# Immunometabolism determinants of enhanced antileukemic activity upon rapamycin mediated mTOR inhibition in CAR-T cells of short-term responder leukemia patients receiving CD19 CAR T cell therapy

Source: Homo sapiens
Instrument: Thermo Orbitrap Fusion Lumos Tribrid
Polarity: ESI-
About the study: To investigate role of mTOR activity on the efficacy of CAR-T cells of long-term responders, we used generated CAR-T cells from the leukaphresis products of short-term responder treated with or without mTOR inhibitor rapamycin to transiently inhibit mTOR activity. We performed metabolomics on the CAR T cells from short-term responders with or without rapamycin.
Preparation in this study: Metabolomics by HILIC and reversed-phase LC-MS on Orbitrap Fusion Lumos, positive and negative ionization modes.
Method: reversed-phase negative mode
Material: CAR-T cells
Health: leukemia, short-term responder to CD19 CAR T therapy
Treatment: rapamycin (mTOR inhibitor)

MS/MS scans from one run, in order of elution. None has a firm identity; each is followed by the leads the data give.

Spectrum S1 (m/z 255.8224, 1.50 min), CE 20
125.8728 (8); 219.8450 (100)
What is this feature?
Likely inorganic or metal-containing ion. Confidence 0.65.

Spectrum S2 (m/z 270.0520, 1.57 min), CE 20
101.9406 (15); 102.9409 (7); 102.9445 (3); 124.1216 (7); 134.9143 (4); 145.9305 (15); 146.9314 (3); 146.9335 (3); 180.0565 (100) "C11H6N3- (C2H2O4 lost)"; 198.0670 (4) "C11H8N3O- (C2O3 lost)"; 224.0465 (57); 226.0622 (6) "C12H8N3O2- (CO2 lost)"; 242.0334 (6); 242.0569 (27) "C12H8N3O3- (CO lost)"
Which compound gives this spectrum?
Tentative composition C13H8N3O4-. Confidence 0.62.

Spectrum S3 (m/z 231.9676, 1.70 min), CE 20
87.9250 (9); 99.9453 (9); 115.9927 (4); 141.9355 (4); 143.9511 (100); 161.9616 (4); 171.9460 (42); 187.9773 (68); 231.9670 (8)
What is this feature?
Likely inorganic or metal-containing ion. Confidence 0.80.

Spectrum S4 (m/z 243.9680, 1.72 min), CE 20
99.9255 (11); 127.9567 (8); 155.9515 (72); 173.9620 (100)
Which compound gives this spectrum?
Likely inorganic or metal-containing ion. Confidence 0.80.

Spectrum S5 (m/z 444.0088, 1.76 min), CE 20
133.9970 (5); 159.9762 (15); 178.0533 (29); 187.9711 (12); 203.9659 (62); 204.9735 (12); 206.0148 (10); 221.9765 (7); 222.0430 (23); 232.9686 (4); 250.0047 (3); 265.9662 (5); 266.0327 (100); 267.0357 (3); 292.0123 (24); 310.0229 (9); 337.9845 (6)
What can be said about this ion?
Tentative formulas, best first: C14H11N3O12P- 0.47.

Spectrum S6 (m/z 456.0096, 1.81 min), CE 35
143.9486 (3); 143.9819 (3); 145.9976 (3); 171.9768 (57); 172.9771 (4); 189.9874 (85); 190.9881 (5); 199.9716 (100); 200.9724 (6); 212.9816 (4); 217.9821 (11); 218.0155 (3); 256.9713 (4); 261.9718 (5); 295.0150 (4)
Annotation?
Likely inorganic or metal-containing ion. Confidence 0.80.

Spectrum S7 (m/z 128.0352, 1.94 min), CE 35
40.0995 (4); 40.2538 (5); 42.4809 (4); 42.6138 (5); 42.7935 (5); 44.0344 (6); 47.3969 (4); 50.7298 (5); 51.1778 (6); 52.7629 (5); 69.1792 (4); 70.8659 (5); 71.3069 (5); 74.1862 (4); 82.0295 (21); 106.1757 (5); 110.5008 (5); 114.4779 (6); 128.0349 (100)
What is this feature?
The ion is C5H6NO3-. This scan alone may not settle the call.

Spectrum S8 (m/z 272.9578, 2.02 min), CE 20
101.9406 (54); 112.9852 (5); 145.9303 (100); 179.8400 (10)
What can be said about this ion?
Likely inorganic or metal-containing ion. Confidence 0.80.

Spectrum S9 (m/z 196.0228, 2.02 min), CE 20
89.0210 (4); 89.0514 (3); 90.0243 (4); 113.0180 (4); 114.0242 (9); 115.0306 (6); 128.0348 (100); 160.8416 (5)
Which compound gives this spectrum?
Likely inorganic or metal-containing ion. This scan alone may not settle the call. Confidence 0.78.

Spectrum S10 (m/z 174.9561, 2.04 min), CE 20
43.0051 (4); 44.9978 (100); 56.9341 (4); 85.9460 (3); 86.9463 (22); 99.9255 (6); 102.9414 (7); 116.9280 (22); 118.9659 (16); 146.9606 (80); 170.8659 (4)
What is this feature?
Likely inorganic or metal-containing ion. Confidence 0.80.

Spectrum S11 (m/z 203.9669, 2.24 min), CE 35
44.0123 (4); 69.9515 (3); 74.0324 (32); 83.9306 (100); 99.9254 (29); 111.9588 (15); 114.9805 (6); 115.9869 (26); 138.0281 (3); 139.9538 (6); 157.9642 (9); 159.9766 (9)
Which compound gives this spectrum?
Likely inorganic or metal-containing ion. Confidence 0.80.

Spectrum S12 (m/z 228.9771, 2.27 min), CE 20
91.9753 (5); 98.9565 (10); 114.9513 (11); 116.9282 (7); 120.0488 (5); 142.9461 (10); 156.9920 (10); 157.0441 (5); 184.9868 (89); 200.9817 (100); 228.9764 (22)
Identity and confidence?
Likely inorganic or metal-containing ion. Confidence 0.80.

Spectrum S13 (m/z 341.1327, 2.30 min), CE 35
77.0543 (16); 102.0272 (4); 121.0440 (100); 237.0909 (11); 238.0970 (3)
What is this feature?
Tentative formulas, best first: C19H21N2O2S- 0.87. If right, neutral C19H22N2O2S, [M-H]-. Under C19H21N2O2S-: fragments: 237.0909 C16H13O2-, 121.0440 C3H9N2OS-.

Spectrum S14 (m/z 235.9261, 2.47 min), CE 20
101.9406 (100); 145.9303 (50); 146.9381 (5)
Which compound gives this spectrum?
Likely inorganic or metal-containing ion. Confidence 0.80.

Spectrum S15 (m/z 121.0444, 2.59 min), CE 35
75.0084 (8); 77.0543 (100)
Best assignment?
Precursor loses CO2 to 77.0543.

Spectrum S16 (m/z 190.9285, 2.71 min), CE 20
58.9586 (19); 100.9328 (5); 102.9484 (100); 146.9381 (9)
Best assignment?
Likely inorganic or metal-containing ion. Confidence 0.80.
